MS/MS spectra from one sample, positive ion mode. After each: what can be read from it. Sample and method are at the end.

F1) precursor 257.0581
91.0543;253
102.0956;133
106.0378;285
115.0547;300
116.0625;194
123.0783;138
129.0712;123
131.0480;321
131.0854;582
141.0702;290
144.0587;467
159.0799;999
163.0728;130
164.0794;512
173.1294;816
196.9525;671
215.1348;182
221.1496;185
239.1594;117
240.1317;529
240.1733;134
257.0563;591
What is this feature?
Low-mass fragments fit 131.0854 C10H11+, 115.0547 C9H7+, 91.0543 C7H7+. Observed at 28 s.

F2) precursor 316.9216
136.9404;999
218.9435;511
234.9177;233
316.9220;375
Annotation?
Reads as salt cluster ion (C4H9O8PNaK2+). Estimated probability 0.97. Observed at 26 s.

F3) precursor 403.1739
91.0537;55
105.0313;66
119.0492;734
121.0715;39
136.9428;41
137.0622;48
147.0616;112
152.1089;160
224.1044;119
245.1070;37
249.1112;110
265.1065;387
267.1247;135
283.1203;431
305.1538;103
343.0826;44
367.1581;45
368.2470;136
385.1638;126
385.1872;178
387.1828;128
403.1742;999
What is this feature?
Best ion formula, uncertain: C22H27O7+. This scan alone may not settle the call. Estimated probability 0.76. Observed at 33 s.
Annotated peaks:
403.1742 C22H27O7+ precursor
385.1638 C22H25O6+ (loss of H2O)
305.1538 C21H21O2+ (loss of CH6O5)
267.1247 C14H19O5+
265.1065 C14H17O5+
249.1112 C14H17O4+
224.1044 C12H16O4+•
119.0492 C8H7O+
91.0537 C7H7+

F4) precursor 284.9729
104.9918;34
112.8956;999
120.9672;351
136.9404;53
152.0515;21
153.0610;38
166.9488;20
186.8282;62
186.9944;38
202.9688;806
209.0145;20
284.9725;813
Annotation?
Likely inorganic or metal-containing ion. Estimated probability 0.80. Observed at 24 s.

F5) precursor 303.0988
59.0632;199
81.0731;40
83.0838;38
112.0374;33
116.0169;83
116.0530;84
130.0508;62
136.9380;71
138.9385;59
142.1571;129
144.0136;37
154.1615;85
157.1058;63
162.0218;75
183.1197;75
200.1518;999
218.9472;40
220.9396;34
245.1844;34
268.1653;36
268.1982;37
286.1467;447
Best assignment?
Best ion formula, uncertain: C18H16NaO3+. This ion alone may not settle the call. Observed at 31 s.

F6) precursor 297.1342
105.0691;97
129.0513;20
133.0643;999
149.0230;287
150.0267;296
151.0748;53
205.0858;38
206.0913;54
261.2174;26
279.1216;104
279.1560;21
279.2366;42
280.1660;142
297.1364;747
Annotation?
Tentative formulas, best first: C15H21O6+ (49% of fragment height). The first would be C15H20O6 as [M+H]+. Assuming C15H21O6+: fragment formulas: 279.1216 C15H19O5+, 151.0748 C9H11O2+, 149.0230 C8H5O3+, 133.0643 C9H9O+, 105.0691 C8H9+. Observed at 33 s.

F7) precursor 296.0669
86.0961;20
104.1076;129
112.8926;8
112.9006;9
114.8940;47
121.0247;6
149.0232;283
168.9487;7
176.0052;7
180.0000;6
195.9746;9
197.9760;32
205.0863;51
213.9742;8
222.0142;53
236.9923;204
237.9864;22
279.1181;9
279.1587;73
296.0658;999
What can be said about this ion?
Ion formula C8H20KNO6P+; adduct and structure open. This scan alone may not settle the call. Observed at 24 s.

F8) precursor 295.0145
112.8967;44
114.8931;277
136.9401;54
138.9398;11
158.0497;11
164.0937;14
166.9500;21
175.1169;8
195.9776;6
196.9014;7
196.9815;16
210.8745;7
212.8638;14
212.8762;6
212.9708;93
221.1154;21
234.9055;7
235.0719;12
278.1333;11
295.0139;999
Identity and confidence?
Likely inorganic or metal-containing ion. Estimated probability 0.80. Observed at 26 s.

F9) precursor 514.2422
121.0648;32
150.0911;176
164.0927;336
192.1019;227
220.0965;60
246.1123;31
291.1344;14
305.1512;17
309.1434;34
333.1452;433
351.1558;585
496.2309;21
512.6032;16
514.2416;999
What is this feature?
Likely N-Acetylpuromycin, COc1ccc(CC(NC(C)=O)C(=O)NC2C(CO)OC(n3cnc4c(N(C)C)ncnc43)C2O)cc1 (C24H31N7O6, [M+H]+). Likely class: Purine nucleosides. Estimated probability 0.77. Observed at 24 s.
Annotated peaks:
514.2416 C24H32N7O6+ precursor
246.1123 C14H16NO3+
220.0965 C12H14NO3+ (piece *C(=O)C(Cc1ccc(OC)cc1)NC(C)=O)
192.1019 C11H14NO2+ (piece *C(Cc1ccc(OC)cc1)NC(C)=O)
150.0911 C9H12NO+
121.0648 C8H9O+ methoxybenzyl
Possible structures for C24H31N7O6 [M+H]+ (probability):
N-Acetylpuromycin, COc1ccc(CC(NC(C)=O)C(=O)NC2C(CO)OC(n3cnc4c(N(C)C)ncnc43)C2O)cc1: 0.77
not listed: 0.23

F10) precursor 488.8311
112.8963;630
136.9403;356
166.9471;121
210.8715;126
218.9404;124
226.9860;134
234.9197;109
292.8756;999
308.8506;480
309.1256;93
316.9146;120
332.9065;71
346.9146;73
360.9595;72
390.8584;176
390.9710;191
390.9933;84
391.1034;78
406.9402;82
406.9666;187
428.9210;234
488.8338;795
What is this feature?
Likely inorganic or metal-containing ion. Estimated probability 0.80. Observed at 27 s.

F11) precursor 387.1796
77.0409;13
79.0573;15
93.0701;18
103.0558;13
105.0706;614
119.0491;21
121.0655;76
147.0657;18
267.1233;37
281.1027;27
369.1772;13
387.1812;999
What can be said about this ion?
Ion C22H27O6+, likely [M+H]+ of C22H26O6; structure open. Estimated probability 0.89. Observed at 29 s.
Annotated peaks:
387.1812 C22H27O6+ precursor
281.1027 C14H17O6+
267.1233 C14H19O5+
121.0655 C8H9O+
105.0706 C8H9+
Possible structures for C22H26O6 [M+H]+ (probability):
Cc1ccc(C2OC3COC(c4ccc(C)cc4)OC3C(C(O)CO)O2)cc1: 0.51
Cc1ccc(C2OCC(C3OC(c4ccc(C)cc4)OC3C(O)CO)O2)cc1: 0.05
Cc1ccc(C2OCC(C(O)C(O)C3COC(c4ccc(C)cc4)O3)O2)cc1: 0.04
not listed: 0.40

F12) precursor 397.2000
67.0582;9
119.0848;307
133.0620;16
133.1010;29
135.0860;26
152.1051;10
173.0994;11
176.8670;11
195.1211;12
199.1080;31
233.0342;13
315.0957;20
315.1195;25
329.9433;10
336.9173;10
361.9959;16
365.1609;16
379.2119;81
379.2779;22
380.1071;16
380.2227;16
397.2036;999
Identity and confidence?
Best ion formula, uncertain: C24H29O5+. Estimated probability 0.67. Observed at 33 s.
Annotated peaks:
397.2036 C24H29O5+ precursor
133.1010 C10H13+
119.0848 C9H11+

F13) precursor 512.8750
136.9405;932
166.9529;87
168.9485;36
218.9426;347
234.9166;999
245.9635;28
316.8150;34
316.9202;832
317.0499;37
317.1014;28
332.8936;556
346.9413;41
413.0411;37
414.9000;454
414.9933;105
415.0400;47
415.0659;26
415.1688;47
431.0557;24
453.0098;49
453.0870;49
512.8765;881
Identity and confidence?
Likely inorganic or metal-containing ion. Estimated probability 0.80. Observed at 27 s.

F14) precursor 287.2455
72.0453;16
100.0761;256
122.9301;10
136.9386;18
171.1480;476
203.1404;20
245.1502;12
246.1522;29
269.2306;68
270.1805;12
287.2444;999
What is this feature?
Best ion formula, uncertain: C14H31N4O2+. This scan alone may not settle the call. Observed at 31 s.

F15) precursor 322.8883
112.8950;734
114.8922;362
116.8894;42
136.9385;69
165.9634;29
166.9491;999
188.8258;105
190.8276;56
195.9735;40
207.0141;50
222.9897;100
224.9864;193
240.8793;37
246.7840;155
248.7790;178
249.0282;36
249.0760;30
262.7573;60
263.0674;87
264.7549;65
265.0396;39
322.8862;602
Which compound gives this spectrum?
Likely inorganic or metal-containing ion. Estimated probability 0.80. Observed at 24 s.

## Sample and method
Source: Homo sapiens
Medium: delipidated serum DMEM
Material: HuH-7_Lok liver cell line cells
Treatment: BSA-oleate
Genotype: non-targeting shRNA control
Dose: 200 µM oleate for 24 h
Strain: HuH-7_Lok
Title: Metabolomics Workbench ST000679 - GNPS - Functional genomics study on Non Alcoholic fatty liver disease (NAFLD) - part II
Repository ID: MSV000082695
